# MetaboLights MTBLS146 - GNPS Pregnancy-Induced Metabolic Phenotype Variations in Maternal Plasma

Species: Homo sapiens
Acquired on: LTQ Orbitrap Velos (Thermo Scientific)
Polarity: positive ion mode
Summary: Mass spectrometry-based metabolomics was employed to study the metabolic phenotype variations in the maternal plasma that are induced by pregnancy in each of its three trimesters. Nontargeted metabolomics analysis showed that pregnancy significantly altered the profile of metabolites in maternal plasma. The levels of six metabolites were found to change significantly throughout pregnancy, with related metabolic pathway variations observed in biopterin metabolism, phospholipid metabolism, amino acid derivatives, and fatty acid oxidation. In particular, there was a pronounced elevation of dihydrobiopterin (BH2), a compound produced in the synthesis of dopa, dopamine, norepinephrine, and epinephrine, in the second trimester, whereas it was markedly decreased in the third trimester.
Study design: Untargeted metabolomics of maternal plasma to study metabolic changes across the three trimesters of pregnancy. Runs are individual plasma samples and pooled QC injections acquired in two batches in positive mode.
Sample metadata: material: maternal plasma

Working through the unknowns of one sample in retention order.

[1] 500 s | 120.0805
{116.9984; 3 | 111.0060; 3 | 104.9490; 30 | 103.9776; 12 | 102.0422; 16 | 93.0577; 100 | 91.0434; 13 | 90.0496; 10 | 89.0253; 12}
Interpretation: Best ion formula, uncertain: C8H10N+. Confidence 0.79.

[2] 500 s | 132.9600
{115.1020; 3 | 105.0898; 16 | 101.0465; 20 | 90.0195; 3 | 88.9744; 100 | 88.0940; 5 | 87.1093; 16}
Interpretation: Reads as inorganic or metal-containing ion. This scan alone may not settle the call. Confidence 0.78.

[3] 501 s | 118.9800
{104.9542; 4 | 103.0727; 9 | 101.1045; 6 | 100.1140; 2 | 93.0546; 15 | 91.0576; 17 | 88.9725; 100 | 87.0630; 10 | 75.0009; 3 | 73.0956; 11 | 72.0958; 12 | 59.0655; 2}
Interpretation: Reads as inorganic or metal-containing ion. This scan alone may not settle the call. Confidence 0.78.

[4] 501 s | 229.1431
{211.1335; 100 C12H19O3+ (H2O lost) | 201.0921; 2 | 197.0593; 4 | 193.1351; 11 | 187.1105; 2 | 183.1184; 2 | 147.0791; 40 C10H11O+ (C2H10O3 lost) | 141.1199; 4 | 129.0786; 32 | 111.0996; 6 | 88.1112; 3}
Interpretation: Best ion formula, uncertain: C12H21O4+. This scan alone may not settle the call. Confidence 0.87.

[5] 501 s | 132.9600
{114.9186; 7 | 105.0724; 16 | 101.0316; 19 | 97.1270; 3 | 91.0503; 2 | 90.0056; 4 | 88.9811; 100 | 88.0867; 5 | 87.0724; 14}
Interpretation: Reads as inorganic or metal-containing ion. This scan alone may not settle the call. Confidence 0.78.

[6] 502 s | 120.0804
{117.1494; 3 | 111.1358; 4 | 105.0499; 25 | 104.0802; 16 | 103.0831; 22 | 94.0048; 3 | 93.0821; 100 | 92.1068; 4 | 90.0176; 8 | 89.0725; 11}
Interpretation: Best ion formula, uncertain: C8H10N+. This scan alone may not settle the call. Much of the strong signal is not assigned to this ion.

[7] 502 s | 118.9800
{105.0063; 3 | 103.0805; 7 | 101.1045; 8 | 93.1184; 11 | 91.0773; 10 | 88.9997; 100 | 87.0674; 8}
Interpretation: Reads as inorganic or metal-containing ion. This scan alone may not settle the call. Confidence 0.78.

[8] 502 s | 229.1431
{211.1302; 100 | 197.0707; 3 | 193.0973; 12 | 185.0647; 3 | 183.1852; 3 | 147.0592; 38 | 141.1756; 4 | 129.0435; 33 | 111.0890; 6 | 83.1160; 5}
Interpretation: Best ion formula, uncertain: C12H21O4+. This scan alone may not settle the call.

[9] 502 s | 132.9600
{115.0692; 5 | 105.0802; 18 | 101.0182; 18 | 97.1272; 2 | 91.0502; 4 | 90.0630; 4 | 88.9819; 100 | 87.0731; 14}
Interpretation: Reads as inorganic or metal-containing ion. This scan alone may not settle the call. Confidence 0.78.

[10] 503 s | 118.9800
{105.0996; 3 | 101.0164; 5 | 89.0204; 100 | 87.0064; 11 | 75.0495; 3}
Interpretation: Reads as inorganic or metal-containing ion. This scan alone may not settle the call. Confidence 0.78.

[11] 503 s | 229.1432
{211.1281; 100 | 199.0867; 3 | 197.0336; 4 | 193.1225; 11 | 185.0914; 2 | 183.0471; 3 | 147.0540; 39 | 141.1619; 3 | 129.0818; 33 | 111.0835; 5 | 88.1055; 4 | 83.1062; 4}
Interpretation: Best ion formula, uncertain: C12H21O4+. This scan alone may not settle the call. Much of the strong signal is not assigned to this ion.

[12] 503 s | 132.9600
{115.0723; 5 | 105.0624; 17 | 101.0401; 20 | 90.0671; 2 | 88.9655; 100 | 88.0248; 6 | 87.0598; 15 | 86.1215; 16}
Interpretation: Reads as inorganic or metal-containing ion. This scan alone may not settle the call. Confidence 0.78.

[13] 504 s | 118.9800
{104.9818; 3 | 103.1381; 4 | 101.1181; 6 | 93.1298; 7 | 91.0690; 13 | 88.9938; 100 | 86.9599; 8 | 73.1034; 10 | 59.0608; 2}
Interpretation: Reads as inorganic or metal-containing ion. This scan alone may not settle the call. Confidence 0.78.

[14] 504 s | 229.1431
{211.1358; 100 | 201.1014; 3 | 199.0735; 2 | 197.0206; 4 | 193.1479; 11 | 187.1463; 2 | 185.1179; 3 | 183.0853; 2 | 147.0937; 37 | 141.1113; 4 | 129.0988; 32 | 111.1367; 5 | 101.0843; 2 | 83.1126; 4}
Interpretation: Best ion formula, uncertain: C12H21O4+. This scan alone may not settle the call.

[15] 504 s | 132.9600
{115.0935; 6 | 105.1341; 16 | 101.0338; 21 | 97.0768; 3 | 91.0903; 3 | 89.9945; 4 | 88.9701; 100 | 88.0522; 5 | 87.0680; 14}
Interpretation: Reads as inorganic or metal-containing ion. This scan alone may not settle the call. Confidence 0.78.

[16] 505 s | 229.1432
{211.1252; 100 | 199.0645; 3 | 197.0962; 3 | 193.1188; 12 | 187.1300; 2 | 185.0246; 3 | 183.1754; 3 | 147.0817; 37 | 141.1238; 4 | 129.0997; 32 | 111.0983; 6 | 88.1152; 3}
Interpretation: Best ion formula, uncertain: C12H21O4+. This scan alone may not settle the call. Much of the strong signal is not assigned to this ion.
